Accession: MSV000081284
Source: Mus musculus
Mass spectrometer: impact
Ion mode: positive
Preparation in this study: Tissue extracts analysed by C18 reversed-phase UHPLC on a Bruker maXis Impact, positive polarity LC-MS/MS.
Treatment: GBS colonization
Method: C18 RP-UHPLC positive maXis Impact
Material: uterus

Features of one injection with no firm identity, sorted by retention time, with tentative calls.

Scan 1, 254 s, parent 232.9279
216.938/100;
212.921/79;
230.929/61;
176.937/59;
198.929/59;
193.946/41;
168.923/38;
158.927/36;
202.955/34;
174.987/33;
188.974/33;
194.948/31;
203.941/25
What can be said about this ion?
Reads as inorganic or metal-containing ion.

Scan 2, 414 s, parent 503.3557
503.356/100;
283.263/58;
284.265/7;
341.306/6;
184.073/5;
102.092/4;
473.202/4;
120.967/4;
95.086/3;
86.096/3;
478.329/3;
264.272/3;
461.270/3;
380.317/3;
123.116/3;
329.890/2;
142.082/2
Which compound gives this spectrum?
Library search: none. No confident formula.

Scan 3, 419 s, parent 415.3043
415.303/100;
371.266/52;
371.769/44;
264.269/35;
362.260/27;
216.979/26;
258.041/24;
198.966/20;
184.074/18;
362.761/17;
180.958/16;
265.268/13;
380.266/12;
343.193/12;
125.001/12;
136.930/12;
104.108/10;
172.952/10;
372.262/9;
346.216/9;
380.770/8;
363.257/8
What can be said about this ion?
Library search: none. No confident formula. Neutral losses: H2O + NH3 to 380.266.

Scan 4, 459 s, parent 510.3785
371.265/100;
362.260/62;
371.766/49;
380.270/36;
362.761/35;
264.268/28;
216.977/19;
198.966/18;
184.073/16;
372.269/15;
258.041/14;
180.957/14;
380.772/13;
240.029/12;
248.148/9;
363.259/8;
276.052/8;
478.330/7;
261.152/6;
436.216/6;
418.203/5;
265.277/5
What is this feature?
Tentative composition C29H52NO6+. This spectrum alone may not be enough to confirm it.
Peak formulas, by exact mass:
380.270 = C26H36O2+•
362.260 = C26H34O+•
264.268 = C18H34N+
184.073 = C9H12O4+•

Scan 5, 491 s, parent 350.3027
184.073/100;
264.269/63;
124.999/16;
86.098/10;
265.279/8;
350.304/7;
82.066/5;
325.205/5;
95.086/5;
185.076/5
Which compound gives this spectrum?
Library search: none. No confident formula.
